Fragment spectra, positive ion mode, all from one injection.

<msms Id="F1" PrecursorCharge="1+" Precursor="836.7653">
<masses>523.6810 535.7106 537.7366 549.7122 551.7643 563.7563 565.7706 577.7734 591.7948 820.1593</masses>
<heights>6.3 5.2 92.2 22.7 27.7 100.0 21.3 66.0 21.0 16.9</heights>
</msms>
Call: Ion formula C52H102NO6+; adduct and structure open. This scan alone may not settle the call. It comes off at 71.1 min.

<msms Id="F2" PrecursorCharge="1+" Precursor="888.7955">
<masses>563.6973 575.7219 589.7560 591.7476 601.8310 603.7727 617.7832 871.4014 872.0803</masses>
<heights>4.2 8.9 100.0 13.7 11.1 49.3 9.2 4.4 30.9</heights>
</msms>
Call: Ion formula C56H106NO6+; adduct and structure open. This scan alone may not settle the call. It comes off at 71.1 min.

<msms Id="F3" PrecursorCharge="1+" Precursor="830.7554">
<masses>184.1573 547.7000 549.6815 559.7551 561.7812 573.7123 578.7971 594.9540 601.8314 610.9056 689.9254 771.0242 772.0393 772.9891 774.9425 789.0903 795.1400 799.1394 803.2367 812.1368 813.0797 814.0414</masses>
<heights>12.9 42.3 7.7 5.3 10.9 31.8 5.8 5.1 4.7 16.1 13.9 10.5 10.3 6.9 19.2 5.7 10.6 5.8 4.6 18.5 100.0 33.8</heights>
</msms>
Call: Ion formula probably C53H100NO5+. This scan alone may not settle the call. It comes off at 71.1 min.

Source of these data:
Organism or sample type: Homo sapiens
Instrument: LTQ Orbitrap Velos
Method: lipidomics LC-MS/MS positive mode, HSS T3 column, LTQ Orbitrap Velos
Time: 12 h
Material: primary human airway epithelial cells
Treatment: icMERS-CoV infection
Data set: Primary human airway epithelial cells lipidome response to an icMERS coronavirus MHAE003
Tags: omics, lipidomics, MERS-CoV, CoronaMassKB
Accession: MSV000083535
